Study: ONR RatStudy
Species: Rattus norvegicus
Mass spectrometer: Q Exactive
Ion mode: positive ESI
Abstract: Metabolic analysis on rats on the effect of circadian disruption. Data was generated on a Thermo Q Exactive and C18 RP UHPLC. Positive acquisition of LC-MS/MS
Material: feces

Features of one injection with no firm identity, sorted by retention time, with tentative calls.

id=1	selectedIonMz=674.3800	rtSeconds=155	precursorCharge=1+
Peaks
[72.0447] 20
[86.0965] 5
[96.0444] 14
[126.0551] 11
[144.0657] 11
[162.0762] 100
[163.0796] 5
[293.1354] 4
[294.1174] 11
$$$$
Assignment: By mass alone: 144.0657 C6H10NO3+, 126.0551 C6H8NO2+, 96.0444 C5H6NO+, 86.0965 C5H12N+, 72.0447 C3H6NO+.

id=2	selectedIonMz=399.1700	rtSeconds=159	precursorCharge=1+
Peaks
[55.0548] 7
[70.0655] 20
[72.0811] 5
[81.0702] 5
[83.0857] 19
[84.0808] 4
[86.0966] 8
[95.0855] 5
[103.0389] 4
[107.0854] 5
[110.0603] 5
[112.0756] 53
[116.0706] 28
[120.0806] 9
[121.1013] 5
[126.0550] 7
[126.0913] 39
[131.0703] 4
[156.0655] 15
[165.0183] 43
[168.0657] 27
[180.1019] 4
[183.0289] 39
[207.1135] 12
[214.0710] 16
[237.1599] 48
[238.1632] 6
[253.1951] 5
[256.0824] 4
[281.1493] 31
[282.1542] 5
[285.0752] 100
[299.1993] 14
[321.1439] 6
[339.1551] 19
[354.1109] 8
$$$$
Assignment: By mass alone: 168.0657 C8H10NO3+, 126.0550 C6H8NO2+, 121.1013 C9H13+, 120.0806 C8H10N+, 116.0706 C5H10NO2+, 110.0603 C6H8NO+, 107.0854 C8H11+, 86.0966 C5H12N+, 83.0857 C6H11+, 72.0811 C4H10N+, 70.0655 C4H8N+, 55.0548 C4H7+.

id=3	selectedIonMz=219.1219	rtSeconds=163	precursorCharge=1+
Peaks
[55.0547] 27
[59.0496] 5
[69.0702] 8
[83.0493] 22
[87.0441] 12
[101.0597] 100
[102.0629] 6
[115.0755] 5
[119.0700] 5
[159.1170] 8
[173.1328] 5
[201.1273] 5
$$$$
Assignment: C10H19O5+; most likely C10H18O5 as [M+H]+. No structure assigned.
Candidates for C10H18O5 [M+H]+, with the chance of each: 5-(5-hydroxypentanoyloxy)pentanoic acid, O=C(O)CCCCOC(=O)CCCCO 9%; 3-(3-hydroxypentanoyloxy)pentanoic acid, CCC(O)CC(=O)OC(CC)CC(=O)O 5%; 4-(4-hydroxypentanoyloxy)pentanoic acid, CC(O)CCC(=O)OC(C)CCC(=O)O 3%; other 83%
Peaks: 55.0547 = C4H7+; 59.0496 = C3H7O+; 69.0702 = C5H9+; 83.0493 = C5H7O+; 87.0441 = C4H7O2+; 101.0597 = C5H9O2+; 115.0755 = C6H11O2+; 119.0700 = C5H11O3+

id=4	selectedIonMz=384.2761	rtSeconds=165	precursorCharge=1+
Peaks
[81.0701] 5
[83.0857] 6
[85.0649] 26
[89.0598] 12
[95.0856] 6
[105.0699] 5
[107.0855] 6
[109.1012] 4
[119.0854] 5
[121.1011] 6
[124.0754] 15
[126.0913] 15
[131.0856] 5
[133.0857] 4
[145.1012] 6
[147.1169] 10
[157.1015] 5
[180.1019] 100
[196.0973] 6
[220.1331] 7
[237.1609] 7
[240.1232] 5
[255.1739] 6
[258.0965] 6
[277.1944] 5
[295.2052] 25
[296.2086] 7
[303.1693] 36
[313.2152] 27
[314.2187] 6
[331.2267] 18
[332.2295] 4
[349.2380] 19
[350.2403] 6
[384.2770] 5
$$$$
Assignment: Mass differences fit H2O + NH3 to 349.2380. By mass alone: 157.1015 C12H13+, 147.1169 C11H15+, 145.1012 C11H13+, 121.1011 C9H13+, 119.0854 C9H11+, 107.0855 C8H11+, 105.0699 C8H9+, 95.0856 C7H11+, 89.0598 C4H9O2+, 85.0649 C5H9O+, 83.0857 C6H11+, 81.0701 C6H9+.

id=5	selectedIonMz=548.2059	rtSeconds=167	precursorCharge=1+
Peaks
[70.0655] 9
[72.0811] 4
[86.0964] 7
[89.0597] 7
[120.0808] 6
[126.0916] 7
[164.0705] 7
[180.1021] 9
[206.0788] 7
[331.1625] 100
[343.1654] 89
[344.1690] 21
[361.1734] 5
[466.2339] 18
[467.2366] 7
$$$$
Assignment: By mass alone: 126.0916 C7H12NO+, 120.0808 C8H10N+, 89.0597 C4H9O2+, 86.0964 C5H12N+, 70.0655 C4H8N+. Ranked ion formulas (unconfirmed): C26H34N3O8S+ 0.08.

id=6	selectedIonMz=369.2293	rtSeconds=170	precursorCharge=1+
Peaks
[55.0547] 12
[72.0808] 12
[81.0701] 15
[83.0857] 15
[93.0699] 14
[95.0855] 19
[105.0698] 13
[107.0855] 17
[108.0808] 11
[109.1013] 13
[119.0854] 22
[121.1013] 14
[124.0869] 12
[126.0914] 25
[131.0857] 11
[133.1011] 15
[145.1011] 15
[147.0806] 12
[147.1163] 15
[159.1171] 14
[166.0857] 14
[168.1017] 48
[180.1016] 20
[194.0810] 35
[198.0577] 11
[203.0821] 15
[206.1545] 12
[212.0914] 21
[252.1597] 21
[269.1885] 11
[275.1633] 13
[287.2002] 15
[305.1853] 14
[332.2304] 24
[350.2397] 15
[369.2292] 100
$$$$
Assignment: By mass alone: 159.1171 C12H15+, 147.1163 C11H15+, 145.1011 C11H13+, 133.1011 C10H13+, 131.0857 C10H11+, 126.0914 C7H12NO+, 121.1013 C9H13+, 119.0854 C9H11+, 109.1013 C8H13+, 108.0808 C7H10N+, 107.0855 C8H11+, 105.0698 C8H9+, 95.0855 C7H11+, 93.0699 C7H9+, 83.0857 C6H11+, 81.0701 C6H9+, 72.0808 C4H10N+, 55.0547 C4H7+.

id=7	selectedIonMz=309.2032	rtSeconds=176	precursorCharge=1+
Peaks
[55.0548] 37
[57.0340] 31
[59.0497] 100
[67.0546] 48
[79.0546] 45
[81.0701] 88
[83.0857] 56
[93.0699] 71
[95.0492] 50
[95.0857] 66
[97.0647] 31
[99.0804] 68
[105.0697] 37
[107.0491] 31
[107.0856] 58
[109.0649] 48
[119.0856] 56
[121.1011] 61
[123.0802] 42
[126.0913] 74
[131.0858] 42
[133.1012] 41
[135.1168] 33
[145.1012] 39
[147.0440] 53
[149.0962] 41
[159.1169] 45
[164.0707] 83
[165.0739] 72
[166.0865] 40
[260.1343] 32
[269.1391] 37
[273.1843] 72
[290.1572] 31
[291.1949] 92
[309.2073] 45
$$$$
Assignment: Ion formula probably C18H29O4+.
Peaks: 55.0548 = C4H7+; 57.0340 = C3H5O+; 59.0497 = C3H7O+; 67.0546 = C5H7+; 79.0546 = C6H7+; 81.0701 = C6H9+; 83.0857 = C6H11+; 93.0699 = C7H9+; 95.0492 = C6H7O+; 95.0857 = C7H11+; 97.0647 = C6H9O+; 99.0804 = C6H11O+; 105.0697 = C8H9+; 107.0491 = C7H7O+; 107.0856 = C8H11+; 109.0649 = C7H9O+; 119.0856 = C9H11+; 121.1011 = C9H13+; 123.0802 = C8H11O+; 131.0858 = C10H11+; 133.1012 = C10H13+; 135.1168 = C10H15+; 145.1012 = C11H13+; 147.0440 = C9H7O2+; 149.0962 = C10H13O+; 159.1169 = C12H15+; 273.1843 = C18H25O2+; 291.1949 = C18H27O3+; 309.2073 = precursor

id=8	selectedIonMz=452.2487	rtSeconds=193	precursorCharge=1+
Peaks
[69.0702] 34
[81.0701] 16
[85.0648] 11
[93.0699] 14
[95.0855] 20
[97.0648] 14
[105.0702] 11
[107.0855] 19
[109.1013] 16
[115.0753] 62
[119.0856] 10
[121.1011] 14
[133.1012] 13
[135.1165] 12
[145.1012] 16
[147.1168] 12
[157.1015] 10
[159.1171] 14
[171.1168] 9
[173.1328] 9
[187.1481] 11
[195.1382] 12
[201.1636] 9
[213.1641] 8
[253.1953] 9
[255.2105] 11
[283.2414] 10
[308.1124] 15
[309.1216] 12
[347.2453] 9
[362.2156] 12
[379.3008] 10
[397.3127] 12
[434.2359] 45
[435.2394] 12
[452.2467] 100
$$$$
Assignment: By mass alone: 173.1328 C13H17+, 171.1168 C13H15+, 159.1171 C12H15+, 157.1015 C12H13+, 147.1168 C11H15+, 145.1012 C11H13+, 135.1165 C10H15+, 133.1012 C10H13+, 121.1011 C9H13+, 119.0856 C9H11+, 109.1013 C8H13+, 107.0855 C8H11+, 105.0702 C8H9+, 97.0648 C6H9O+, 95.0855 C7H11+, 93.0699 C7H9+, 85.0648 C5H9O+, 81.0701 C6H9+, 69.0702 C5H9+.

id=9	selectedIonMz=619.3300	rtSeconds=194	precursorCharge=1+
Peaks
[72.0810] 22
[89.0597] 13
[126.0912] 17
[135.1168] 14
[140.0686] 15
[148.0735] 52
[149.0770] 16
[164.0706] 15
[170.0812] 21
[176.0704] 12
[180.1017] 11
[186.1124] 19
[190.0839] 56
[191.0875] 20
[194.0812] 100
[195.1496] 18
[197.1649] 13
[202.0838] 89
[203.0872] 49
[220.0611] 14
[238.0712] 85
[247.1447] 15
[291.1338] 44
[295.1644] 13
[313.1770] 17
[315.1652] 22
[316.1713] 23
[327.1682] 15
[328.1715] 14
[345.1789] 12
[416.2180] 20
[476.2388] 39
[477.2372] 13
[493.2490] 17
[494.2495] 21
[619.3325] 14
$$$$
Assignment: By mass alone: 135.1168 C10H15+, 89.0597 C4H9O2+, 72.0810 C4H10N+.

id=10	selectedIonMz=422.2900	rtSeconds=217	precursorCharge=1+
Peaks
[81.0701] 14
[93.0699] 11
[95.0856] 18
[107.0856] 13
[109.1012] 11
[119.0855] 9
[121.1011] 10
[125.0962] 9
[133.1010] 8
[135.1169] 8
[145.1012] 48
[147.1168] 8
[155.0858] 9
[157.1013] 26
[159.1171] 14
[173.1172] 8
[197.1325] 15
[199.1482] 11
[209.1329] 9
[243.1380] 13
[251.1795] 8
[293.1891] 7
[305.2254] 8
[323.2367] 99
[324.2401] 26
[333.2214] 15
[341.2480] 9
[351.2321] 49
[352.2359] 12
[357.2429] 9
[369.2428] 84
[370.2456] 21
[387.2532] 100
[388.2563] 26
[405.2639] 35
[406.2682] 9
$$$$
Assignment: Tentatively 3a-7,12-diketo-cholanic-acid, CC(CCC(=O)O)C1CCC2C3C(=O)CC4CC(O)CCC4(C)C3CC(=O)C12C or a related isomer (C24H36O5, [M+NH4]+). Likely class: Steroids and steroid derivatives.
Candidates for C24H36O5 [M+NH4]+, with the chance of each: 3a-7,12-diketo-cholanic-acid, CC(CCC(=O)O)C1CCC2C3C(=O)CC4CC(O)CCC4(C)C3CC(=O)C12C 34%; 3alpha-Hydroxy-1,7-dioxo-5beta-cholan-24-oic Acid, CC(CCC(=O)O)C1CCC2C3C(=O)CC4CC(O)CC(=O)C4(C)C3CCC12C 5%; CC(CCC(=O)O)C1CCC2C3CC(=O)C4CC(=O)CCC4(C)C3CC(O)C12C 3%; other 58%
Peaks: 81.0701 = C6H9+; 93.0699 = C7H9+; 95.0856 = C7H11+; 107.0856 = C8H11+; 109.1012 = C8H13+; 119.0855 = C9H11+; 121.1011 = C9H13+; 125.0962 = C8H13O+; 133.1010 = C10H13+; 135.1169 = C10H15+; 145.1012 = C11H13+; 147.1168 = C11H15+; 155.0858 = C12H11+; 157.1013 = C12H13+; 159.1171 = C12H15+; 173.1172 = C9H17O3+; 197.1325 = C15H17+; 199.1482 = C15H19+; 209.1329 = C16H17+; 293.1891 = C21H25O+; 305.2254 = C23H29+; 323.2367 = C23H31O+; 333.2214 = C24H29O+; 341.2480 = C23H33O2+; 351.2321 = C24H31O2+; 357.2429 = C23H33O3+; 369.2428 = C24H33O3+; 387.2532 = C24H35O4+; 405.2639 = C24H37O5+

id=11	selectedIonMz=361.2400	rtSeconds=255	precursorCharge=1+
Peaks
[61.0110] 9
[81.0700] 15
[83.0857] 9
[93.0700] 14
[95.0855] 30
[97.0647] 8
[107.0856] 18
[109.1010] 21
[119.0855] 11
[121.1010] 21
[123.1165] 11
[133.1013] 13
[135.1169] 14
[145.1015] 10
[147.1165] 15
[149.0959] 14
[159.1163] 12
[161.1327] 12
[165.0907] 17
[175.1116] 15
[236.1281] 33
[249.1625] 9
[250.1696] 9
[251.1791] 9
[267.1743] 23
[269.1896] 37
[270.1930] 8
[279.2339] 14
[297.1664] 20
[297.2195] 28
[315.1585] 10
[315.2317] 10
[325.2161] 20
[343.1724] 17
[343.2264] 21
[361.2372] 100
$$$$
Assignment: C22H33O4+; most likely C22H32O4 as [M+H]+. No structure assigned.
Candidates for C22H32O4 [M+H]+, with the chance of each: CC(C(=O)O)C1CCC2C3CCC4CC5CCC4(C)C3(O5)C(=O)CC12C 9%; CC(C(=O)O)C1CCC2C3CCC4CC(=O)CCC4(C)C3C(=O)CC12C 4%; CC(C(=O)O)C1CCC2C3CC(=O)C4CC(=O)CCC4(C)C3CCC12C (in silico) 3%; other 84%
Peaks: 81.0700 = C6H9+; 83.0857 = C6H11+; 93.0700 = C7H9+; 95.0855 = C7H11+; 97.0647 = C6H9O+; 107.0856 = C8H11+; 109.1010 = C8H13+; 119.0855 = C9H11+; 121.1010 = C9H13+; 123.1165 = C9H15+; 133.1013 = C10H13+; 135.1169 = C10H15+; 145.1015 = C11H13+; 147.1165 = C11H15+; 149.0959 = C10H13O+; 159.1163 = C12H15+; 161.1327 = C12H17+; 165.0907 = C10H13O2+; 175.1116 = C12H15O+; 249.1625 = C19H21+; 251.1791 = C19H23+; 267.1743 = C19H23O+; 269.1896 = C19H25O+; 315.2317 = C21H31O2+; 325.2161 = C22H29O2+; 343.2264 = C22H31O3+; 361.2372 = precursor

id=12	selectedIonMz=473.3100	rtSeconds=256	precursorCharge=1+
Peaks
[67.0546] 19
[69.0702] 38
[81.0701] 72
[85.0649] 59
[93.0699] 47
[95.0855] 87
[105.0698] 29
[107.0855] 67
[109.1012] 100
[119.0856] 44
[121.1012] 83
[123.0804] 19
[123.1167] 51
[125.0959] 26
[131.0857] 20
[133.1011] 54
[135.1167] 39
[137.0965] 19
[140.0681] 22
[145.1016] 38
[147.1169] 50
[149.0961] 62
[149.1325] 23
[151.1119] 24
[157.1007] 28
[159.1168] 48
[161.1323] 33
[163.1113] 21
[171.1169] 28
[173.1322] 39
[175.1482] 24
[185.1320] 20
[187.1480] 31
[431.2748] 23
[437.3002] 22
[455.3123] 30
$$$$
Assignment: Ranked ion formulas (unconfirmed): C25H45O8+ 0.70. The first would be C25H44O8 as [M+H]+. Under C25H45O8+: assigned ions: 187.1480 C14H19+, 185.1320 C14H17+, 175.1482 C13H19+, 173.1322 C13H17+, 171.1169 C13H15+, 163.1113 C11H15O+, 161.1323 C12H17+, 159.1168 C12H15+, 157.1007 C12H13+, 151.1119 C10H15O+, 149.1325 C11H17+, 149.0961 C10H13O+, 147.1169 C11H15+, 145.1016 C11H13+, 137.0965 C9H13O+, 135.1167 C10H15+, 133.1011 C10H13+, 131.0857 C10H11+, 125.0959 C8H13O+, 123.1167 C9H15+, 123.0804 C8H11O+, 121.1012 C9H13+, 119.0856 C9H11+, 109.1012 C8H13+, 107.0855 C8H11+, 105.0698 C8H9+, 95.0855 C7H11+, 93.0699 C7H9+, 85.0649 C5H9O+, 81.0701 C6H9+, 69.0702 C5H9+, 67.0546 C5H7+.

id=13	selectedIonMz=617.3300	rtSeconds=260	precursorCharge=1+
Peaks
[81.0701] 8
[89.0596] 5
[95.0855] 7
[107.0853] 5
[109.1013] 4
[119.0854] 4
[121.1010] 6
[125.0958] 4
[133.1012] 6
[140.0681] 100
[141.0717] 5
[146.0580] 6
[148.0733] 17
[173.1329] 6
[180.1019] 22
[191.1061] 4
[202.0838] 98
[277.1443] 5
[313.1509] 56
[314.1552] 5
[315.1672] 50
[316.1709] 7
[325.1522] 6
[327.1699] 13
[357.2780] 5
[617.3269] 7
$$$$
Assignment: Ion formula probably C33H46N4NaO6+. This ion alone may not settle the call.
Peaks: 81.0701 = C6H9+; 95.0855 = C7H11+; 107.0853 = C8H11+; 109.1013 = C8H13+; 119.0854 = C9H11+; 121.1010 = C9H13+; 125.0958 = C8H13O+; 133.1012 = C10H13+; 140.0681 = C5H11NNaO2+; 146.0580 = C7H9NNaO+; 148.0733 = C7H11NNaO+; 173.1329 = C13H17+; 180.1019 = C10H14NO2+; 191.1061 = C12H15O2+; 202.0838 = C10H13NNaO2+; 327.1699 = C19H23N2O3+; 617.3269 = precursor

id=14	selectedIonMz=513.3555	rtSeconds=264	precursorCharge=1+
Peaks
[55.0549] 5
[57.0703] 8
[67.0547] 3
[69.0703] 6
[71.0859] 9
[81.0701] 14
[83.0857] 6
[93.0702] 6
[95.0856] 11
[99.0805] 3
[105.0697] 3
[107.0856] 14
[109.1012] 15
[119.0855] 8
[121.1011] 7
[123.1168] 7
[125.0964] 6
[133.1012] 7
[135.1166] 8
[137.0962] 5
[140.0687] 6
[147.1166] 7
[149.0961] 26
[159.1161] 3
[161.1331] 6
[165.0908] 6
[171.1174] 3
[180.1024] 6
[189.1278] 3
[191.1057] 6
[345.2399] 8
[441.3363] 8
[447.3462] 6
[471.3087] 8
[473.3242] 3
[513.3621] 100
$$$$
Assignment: Mass differences fit C3H6 to 471.3087. By mass alone: 171.1174 C13H15+, 161.1331 C12H17+, 159.1161 C12H15+, 149.0961 C10H13O+, 147.1166 C11H15+, 137.0962 C9H13O+, 135.1166 C10H15+, 133.1012 C10H13+, 125.0964 C8H13O+, 123.1168 C9H15+, 121.1011 C9H13+, 119.0855 C9H11+, 109.1012 C8H13+, 107.0856 C8H11+, 105.0697 C8H9+, 99.0805 C6H11O+, 95.0856 C7H11+, 93.0702 C7H9+, 83.0857 C6H11+, 81.0701 C6H9+, 71.0859 C5H11+, 69.0703 C5H9+, 67.0547 C5H7+, 57.0703 C4H9+, 55.0549 C4H7+. Ranked ion formulas (unconfirmed): C32H49O5+ 0.41. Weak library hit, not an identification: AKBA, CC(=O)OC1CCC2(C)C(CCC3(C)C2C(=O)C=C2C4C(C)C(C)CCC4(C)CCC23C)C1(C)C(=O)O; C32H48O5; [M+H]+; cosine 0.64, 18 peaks.

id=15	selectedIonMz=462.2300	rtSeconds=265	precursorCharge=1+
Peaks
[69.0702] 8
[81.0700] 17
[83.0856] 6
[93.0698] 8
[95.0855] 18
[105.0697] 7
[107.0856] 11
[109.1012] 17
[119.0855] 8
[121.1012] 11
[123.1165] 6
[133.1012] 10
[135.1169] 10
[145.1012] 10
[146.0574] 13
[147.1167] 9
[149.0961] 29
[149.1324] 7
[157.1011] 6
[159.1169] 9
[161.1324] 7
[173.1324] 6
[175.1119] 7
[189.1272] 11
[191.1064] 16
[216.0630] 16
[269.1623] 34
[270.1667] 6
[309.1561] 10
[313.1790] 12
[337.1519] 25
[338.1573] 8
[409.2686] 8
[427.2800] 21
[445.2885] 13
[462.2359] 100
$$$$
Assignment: By mass alone: 173.1324 C13H17+, 161.1324 C12H17+, 159.1169 C12H15+, 157.1011 C12H13+, 149.1324 C11H17+, 147.1167 C11H15+, 145.1012 C11H13+, 135.1169 C10H15+, 133.1012 C10H13+, 123.1165 C9H15+, 121.1012 C9H13+, 119.0855 C9H11+, 109.1012 C8H13+, 107.0856 C8H11+, 105.0697 C8H9+, 95.0855 C7H11+, 93.0698 C7H9+, 83.0856 C6H11+, 81.0700 C6H9+, 69.0702 C5H9+.

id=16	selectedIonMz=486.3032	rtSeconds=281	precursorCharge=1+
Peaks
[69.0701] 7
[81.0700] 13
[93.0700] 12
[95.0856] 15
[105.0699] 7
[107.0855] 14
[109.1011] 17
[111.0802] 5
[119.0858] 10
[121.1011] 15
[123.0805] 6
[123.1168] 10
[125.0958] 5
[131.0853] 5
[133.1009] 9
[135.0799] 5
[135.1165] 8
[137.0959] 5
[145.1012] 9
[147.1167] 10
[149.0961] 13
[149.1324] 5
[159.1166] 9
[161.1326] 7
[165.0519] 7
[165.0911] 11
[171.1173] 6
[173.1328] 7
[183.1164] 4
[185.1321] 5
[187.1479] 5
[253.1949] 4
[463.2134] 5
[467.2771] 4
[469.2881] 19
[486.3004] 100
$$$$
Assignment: Ion formula probably C27H45NNaO3S+. This ion alone may not settle the call.
Peaks: 69.0701 = C5H9+; 81.0700 = C6H9+; 93.0700 = C7H9+; 95.0856 = C7H11+; 105.0699 = C8H9+; 107.0855 = C8H11+; 109.1011 = C8H13+; 111.0802 = C7H11O+; 119.0858 = C9H11+; 121.1011 = C9H13+; 123.0805 = C8H11O+; 123.1168 = C9H15+; 125.0958 = C8H13O+; 131.0853 = C10H11+; 133.1009 = C10H13+; 135.0799 = C9H11O+; 135.1165 = C10H15+; 137.0959 = C9H13O+; 145.1012 = C11H13+; 147.1167 = C11H15+; 149.0961 = C10H13O+; 149.1324 = C11H17+; 159.1166 = C12H15+; 161.1326 = C12H17+; 165.0519 = C7H10NaO3+; 165.0911 = C10H13O2+; 171.1173 = C13H15+; 173.1328 = C13H17+; 183.1164 = C14H15+; 185.1321 = C14H17+; 187.1479 = C14H19+; 486.3004 = precursor
